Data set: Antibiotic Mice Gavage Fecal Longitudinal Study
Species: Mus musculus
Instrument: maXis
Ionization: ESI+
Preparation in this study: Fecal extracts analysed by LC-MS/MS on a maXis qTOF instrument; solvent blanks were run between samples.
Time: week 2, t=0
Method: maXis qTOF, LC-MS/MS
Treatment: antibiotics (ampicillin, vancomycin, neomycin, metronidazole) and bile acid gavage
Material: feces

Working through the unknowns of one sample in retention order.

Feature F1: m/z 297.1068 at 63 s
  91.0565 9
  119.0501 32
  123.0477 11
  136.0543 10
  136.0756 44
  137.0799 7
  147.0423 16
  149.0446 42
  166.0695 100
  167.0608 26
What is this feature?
By mass alone: 136.0756 C8H10NO+. Possible markers: 136.0756 (tyrosine immonium).

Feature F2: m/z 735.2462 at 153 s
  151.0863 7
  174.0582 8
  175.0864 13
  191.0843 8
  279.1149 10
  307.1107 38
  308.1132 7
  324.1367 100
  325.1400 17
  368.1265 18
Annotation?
Ion formula probably C32H43N6O10S2+.
Candidates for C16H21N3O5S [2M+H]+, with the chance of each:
- CC1(C)SC(C(NC(=O)C(N)c2ccccc2)C(=O)O)NC1C(=O)O, p=0.30
- not listed, p=0.70
Annotated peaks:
- m/z 151.0863 C8H11N2O+
- m/z 174.0582 C7H12NO2S+
- m/z 175.0864 C10H11N2O+

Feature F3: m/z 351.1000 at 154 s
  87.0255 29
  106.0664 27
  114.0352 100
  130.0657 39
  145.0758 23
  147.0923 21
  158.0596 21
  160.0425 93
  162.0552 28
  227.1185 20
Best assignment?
Ion formula probably C16H19N2O5S+.
Annotated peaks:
- m/z 87.0255 C4H7S+
- m/z 130.0657 C9H8N+
- m/z 145.0758 C9H9N2+
- m/z 158.0596 C10H8NO+
- m/z 160.0425 C6H10NO2S+
- m/z 162.0552 C9H8NO2+
- m/z 227.1185 C14H15N2O+

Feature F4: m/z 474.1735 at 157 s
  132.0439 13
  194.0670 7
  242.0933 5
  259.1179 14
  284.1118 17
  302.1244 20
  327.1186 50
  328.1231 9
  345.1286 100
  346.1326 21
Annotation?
[M+H]+ of C20H23N7O7, probably Folinic acid, Nc1nc(=O)c2c([nH]1)NCC(CNc1ccc(C(=O)NC(CCC(=O)O)C(=O)O)cc1)N2C=O.
Candidates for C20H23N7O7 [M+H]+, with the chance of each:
- Folinic acid, Nc1nc(=O)c2c([nH]1)NCC(CNc1ccc(C(=O)NC(CCC(=O)O)C(=O)O)cc1)N2C=O, p=0.75
- CN1C(=O)c2nc(N)nc(=O)n2CC1CNc1ccc(C(=O)NC(CCC(=O)O)C(=O)O)cc1, p=0.05
- 10-Formyltetrahydrofolate, Nc1nc2c(c(=O)[nH]1)NC(CN(C=O)c1ccc(C(=O)NC(CCC(=O)O)C(=O)O)cc1)CN2, p=0.03
- not listed, p=0.17
Annotated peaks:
- m/z 132.0439 C8H6NO+
- m/z 194.0670 C7H8N5O2+ (*C1CNc2[nH]c(N)nc(=O)c2N1C=O)
- m/z 345.1286 C15H17N6O4+

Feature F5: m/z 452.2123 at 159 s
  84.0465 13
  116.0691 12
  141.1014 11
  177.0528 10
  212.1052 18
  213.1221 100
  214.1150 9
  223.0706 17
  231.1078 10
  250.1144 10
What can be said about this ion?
By mass alone: 116.0691 C5H10NO2+.

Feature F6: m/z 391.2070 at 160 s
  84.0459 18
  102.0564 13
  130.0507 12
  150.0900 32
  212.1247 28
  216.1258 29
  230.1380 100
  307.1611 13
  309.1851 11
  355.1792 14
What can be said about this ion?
No annotation.

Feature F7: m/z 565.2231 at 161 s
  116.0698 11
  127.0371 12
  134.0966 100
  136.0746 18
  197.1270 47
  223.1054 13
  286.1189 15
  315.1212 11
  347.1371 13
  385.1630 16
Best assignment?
By mass alone: 134.0966 C9H12N+, 116.0698 C5H10NO2+.

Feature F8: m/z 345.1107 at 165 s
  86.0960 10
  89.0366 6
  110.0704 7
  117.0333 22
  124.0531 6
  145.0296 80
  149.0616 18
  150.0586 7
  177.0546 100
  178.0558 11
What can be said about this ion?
By mass alone: 86.0960 C5H12N+.

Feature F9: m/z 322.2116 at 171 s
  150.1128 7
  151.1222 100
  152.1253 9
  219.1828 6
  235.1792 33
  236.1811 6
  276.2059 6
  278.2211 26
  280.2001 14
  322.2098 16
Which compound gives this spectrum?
Tentative formulas, best first: C17H28N3O3+ (score 0.89, explains 84%). If right, neutral C17H27N3O3, [M+H]+. If C17H28N3O3+: peaks explained: 280.2001 C15H26N3O2+, 278.2211 C16H28N3O+, 276.2059 C16H26N3O+, 235.1792 C14H23N2O+, 151.1222 C9H15N2+, 150.1128 C6H16NO3+. Neutral losses: C2H2O to 280.2001, CO2 to 278.2211.

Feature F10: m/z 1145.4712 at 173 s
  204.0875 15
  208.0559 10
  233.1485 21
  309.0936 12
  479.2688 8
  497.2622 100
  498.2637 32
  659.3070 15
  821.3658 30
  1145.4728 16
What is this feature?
Neutral losses: C12H20O10 to 821.3658.

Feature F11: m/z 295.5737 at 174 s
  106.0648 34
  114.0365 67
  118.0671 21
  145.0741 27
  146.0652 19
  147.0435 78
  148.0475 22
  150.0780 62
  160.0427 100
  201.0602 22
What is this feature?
No confident match or formula.

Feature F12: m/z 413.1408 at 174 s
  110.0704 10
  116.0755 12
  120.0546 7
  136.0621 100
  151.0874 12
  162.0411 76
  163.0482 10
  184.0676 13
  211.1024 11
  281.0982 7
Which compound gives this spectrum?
[M+H]+ of C15H20N6O8; best candidate, uncertain: N6-Threonylcarbamoyladenosine, CC(O)C(NC(=O)Nc1ncnc2c1ncn2C1OC(CO)C(O)C1O)C(=O)O.
Candidates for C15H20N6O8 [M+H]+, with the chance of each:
- N6-Threonylcarbamoyladenosine, CC(O)C(NC(=O)Nc1ncnc2c1ncn2C1OC(CO)C(O)C1O)C(=O)O, p=0.51
- CC(O)C(NC(=O)Nc1ncnc2c1ncn2C1(CO)OCC(O)C1O)C(=O)O, p=0.04
- not listed, p=0.45
Annotated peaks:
- m/z 110.0704 C5H8N3+
- m/z 120.0546 C6H6N3+
- m/z 136.0621 C5H6N5+
- m/z 162.0411 C6H4N5O+
- m/z 211.1024 C5H15N4O5+
- m/z 281.0982 C10H13N6O4+

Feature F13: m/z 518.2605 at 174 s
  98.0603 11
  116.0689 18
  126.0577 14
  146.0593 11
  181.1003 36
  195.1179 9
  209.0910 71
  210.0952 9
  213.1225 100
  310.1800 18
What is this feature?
By mass alone: 116.0689 C5H10NO2+, 98.0603 C5H8NO+.

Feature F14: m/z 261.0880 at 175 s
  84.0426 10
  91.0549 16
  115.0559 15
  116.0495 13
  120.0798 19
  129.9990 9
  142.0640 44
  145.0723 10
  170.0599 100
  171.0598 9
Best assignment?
Ion formula probably C13H13N2O4+. This scan alone may not settle the call.
Candidates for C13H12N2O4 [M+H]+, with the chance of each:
- O=C(O)C1Cc2c([nH]c3ccccc23)C(C(=O)O)N1, p=0.13
- not listed, p=0.87
Annotated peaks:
- m/z 91.0549 C7H7+
- m/z 116.0495 C8H6N+
- m/z 120.0798 C8H10N+
- m/z 142.0640 C10H8N+
- m/z 170.0599 C11H8NO+ (C2H5NO3 lost)

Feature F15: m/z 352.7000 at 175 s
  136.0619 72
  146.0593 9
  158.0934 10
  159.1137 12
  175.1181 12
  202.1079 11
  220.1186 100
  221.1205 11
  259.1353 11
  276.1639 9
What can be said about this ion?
Unknown.

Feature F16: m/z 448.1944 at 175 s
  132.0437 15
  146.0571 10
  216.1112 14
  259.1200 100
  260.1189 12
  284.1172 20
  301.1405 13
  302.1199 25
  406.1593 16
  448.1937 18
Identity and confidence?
Ion C19H26N7O6+, likely [M+H]+ of C19H25N7O6; structure open. This scan alone may not settle the call.
Candidates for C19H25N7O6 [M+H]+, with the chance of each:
- NC1=NC2NCC(CNc3ccc(C(=O)NC(CCC(=O)O)C(=O)O)cc3)NC2C(=O)N1, p=0.42
- not listed, p=0.58
Annotated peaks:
- m/z 132.0437 C8H6NO+
- m/z 216.1112 C12H14N3O+
- m/z 260.1189 C17H14N3+
- m/z 302.1199 C9H16N7O5+
- m/z 406.1593 C17H22N6O6+•
- m/z 448.1937 C19H26N7O6+ precursor

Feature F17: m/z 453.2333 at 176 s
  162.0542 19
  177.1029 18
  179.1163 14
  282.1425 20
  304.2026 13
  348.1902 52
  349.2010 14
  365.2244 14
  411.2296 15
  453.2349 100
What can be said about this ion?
Ion formula probably C21H33N4O7+. This scan alone may not settle the call.
Annotated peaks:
- m/z 162.0542 C9H8NO2+
- m/z 179.1163 C10H15N2O+
- m/z 282.1425 C13H20N3O4+
- m/z 348.1902 C18H26N3O4+
- m/z 453.2349 C21H33N4O7+ precursor

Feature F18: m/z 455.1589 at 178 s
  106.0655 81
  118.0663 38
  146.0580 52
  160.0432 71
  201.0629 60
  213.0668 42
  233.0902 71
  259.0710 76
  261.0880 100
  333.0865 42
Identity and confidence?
Ion C19H27N4O7S+, likely [M+H]+ of C19H26N4O7S; structure open.
Candidates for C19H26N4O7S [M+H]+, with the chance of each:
- CC1(C)SC(C(NC(=O)C(N)c2ccccc2)C(=O)NC(CO)C(=O)O)NC1C(=O)O (in silico), p=0.15
- not listed, p=0.85
Annotated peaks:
- m/z 106.0655 C7H8N+
- m/z 146.0580 C7H6N4+•
- m/z 160.0432 C6H10NO2S+
- m/z 213.0668 C9H13N2O2S+
- m/z 233.0902 C12H13N2O3+

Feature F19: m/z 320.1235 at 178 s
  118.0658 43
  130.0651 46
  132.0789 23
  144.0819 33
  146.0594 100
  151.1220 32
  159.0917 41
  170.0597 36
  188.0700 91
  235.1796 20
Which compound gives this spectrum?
[M+H]+ of C15H17N3O5; a weak lead is O=C(CCC(=O)NC(Cc1c[nH]c2ccccc12)C(=O)O)NO or something close to it.
Annotated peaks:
- m/z 118.0658 C8H8N+
- m/z 130.0651 C9H8N+
- m/z 146.0594 C9H8NO+
- m/z 151.1220 C9H15N2+
- m/z 159.0917 C10H11N2+
- m/z 170.0597 C11H8NO+
- m/z 188.0700 C11H10NO2+

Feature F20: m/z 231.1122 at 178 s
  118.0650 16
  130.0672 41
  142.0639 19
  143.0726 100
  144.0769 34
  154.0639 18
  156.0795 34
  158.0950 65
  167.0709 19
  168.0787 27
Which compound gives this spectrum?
[M+H]+ of C13H14N2O2, probably Tetrahydroharman-3-carboxylic acid, CC1NC(C(=O)O)Cc2c1[nH]c1ccccc21.
Candidates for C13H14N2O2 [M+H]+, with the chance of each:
- Tetrahydroharman-3-carboxylic acid, CC1NC(C(=O)O)Cc2c1[nH]c1ccccc21, p=0.70
- CC1c2c([nH]c3ccccc23)CNC1C(=O)O, p=0.04
- not listed, p=0.26
Annotated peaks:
- m/z 118.0650 C8H8N+
- m/z 142.0639 C10H8N+ (C3H7NO2 lost)
- m/z 143.0726 C10H9N+•
- m/z 154.0639 C11H8N+ (C2H7NO2 lost)
- m/z 156.0795 C11H10N+ (C2H5NO2 lost)
- m/z 158.0950 C11H12N+ (C2H3NO2 lost)

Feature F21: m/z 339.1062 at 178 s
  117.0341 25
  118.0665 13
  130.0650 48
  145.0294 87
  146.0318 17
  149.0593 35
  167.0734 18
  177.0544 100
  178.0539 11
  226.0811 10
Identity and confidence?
Ion C16H19O8+, likely [M+H]+ of C16H18O8; structure open.

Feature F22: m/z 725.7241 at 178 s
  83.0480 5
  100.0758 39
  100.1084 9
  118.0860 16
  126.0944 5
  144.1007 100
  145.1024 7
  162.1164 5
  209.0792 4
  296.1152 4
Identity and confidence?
By mass alone: 118.0860 C5H12NO2+, 100.0758 C5H10NO+.

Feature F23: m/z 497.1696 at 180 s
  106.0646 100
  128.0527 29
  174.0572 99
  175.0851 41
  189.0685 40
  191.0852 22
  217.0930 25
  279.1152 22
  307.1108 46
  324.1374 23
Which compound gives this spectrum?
Reads as calcium adduct ion (CaC17H35N3O9S+).

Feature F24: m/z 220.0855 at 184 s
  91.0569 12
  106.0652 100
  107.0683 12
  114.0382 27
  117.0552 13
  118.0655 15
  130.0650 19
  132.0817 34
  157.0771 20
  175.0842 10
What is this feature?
By mass alone: 130.0650 C9H8N+, 118.0655 C8H8N+. Possible markers: 130.0650 (indole methylene).

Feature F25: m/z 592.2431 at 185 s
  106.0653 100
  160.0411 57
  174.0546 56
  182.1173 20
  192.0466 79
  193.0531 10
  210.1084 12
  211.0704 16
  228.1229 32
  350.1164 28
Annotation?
By mass alone: 106.0653 C7H8N+.

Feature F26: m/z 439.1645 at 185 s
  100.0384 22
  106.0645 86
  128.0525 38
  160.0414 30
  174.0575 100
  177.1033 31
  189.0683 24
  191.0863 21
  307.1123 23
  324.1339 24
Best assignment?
Ion C19H27N4O6S+, likely [M+H]+ of C19H26N4O6S; structure open. This scan alone may not settle the call.
Annotated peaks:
- m/z 100.0384 C4H6NO2+
- m/z 106.0645 C7H8N+
- m/z 128.0525 C6H10NS+
- m/z 160.0414 C6H10NO2S+
- m/z 174.0575 C7H12NO2S+
- m/z 307.1123 C18H17N3S+•

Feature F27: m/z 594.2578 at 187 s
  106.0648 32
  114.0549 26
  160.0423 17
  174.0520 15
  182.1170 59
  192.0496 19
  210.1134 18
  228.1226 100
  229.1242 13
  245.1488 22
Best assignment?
By mass alone: 114.0549 C5H8NO2+, 106.0648 C7H8N+.

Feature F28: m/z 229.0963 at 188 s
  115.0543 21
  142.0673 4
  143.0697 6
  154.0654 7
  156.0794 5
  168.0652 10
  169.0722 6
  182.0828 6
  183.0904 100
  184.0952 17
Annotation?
[M+H]+ of C13H12N2O2, probably CC1=NC(C(=O)O)Cc2c1[nH]c1ccccc21.
Candidates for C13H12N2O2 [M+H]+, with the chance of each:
- CC1=NC(C(=O)O)Cc2c1[nH]c1ccccc21, p=0.70
- not listed, p=0.30
Annotated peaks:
- m/z 115.0543 C9H7+
- m/z 154.0654 C11H8N+ (C2H5NO2 lost)
- m/z 156.0794 C11H10N+ (C2H3NO2 lost)
- m/z 183.0904 C12H11N2+ (CH2O2 lost)

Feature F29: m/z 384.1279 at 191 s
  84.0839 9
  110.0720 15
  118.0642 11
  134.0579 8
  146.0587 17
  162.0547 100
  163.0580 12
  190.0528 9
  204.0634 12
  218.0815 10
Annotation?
Ion formula probably C17H22NO9+.
Annotated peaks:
- m/z 118.0642 C8H8N+
- m/z 146.0587 C9H8NO+
- m/z 162.0547 C9H8NO2+
- m/z 204.0634 C11H10NO3+
- m/z 218.0815 C12H12NO3+

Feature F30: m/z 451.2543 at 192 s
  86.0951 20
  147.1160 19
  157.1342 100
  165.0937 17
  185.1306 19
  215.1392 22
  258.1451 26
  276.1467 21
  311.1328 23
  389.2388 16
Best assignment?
By mass alone: 147.1160 C11H15+, 86.0951 C5H12N+.

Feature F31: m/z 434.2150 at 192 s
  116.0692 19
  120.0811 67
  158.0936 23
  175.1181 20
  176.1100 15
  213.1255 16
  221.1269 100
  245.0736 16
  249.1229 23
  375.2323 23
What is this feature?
By mass alone: 120.0811 C8H10N+, 116.0692 C5H10NO2+. Possible markers: 120.0811 (phenylalanine immonium).

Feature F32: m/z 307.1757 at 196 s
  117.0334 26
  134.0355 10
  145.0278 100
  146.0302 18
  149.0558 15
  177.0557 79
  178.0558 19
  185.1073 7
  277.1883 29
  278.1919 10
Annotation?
[M+H]+ of C15H22N4O3; best candidate, uncertain: Feruloyl agmatine, COc1cc(C=CC(=O)NCCCCNC(=N)N)ccc1O.
Candidates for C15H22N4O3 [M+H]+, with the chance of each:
- Feruloyl agmatine, COc1cc(C=CC(=O)NCCCCNC(=N)N)ccc1O, p=0.55
- not listed, p=0.45
Annotated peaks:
- m/z 117.0334 C8H5O+
- m/z 145.0278 C9H5O2+
- m/z 177.0557 C13H7N+•
- m/z 185.1073 C12H13N2+

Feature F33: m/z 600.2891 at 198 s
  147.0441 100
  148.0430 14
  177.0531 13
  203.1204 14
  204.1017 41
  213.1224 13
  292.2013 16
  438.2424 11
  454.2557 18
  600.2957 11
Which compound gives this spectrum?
Ion formula probably C31H42N3O9+.
Annotated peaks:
- m/z 147.0441 C9H7O2+
- m/z 177.0531 C10H9O3+
- m/z 204.1017 C12H14NO2+
- m/z 213.1224 C10H17N2O3+
- m/z 292.2013 C16H26N3O2+
- m/z 600.2957 C31H42N3O9+ precursor

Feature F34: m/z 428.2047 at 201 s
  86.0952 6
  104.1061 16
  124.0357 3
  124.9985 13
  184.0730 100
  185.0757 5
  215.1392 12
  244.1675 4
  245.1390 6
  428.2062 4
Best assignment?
Likely the lipid LPC 9:1;O2 (C17H34NO9P, [M+H]+).
Annotated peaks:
- m/z 86.0952 C5H12N+
- m/z 104.1061 C5H14NO+
- m/z 124.9985 C2H6O4P+
- m/z 184.0730 C5H15NO4P+
- m/z 245.1390 C12H21O5+
- m/z 428.2062 C17H35NO9P+ precursor
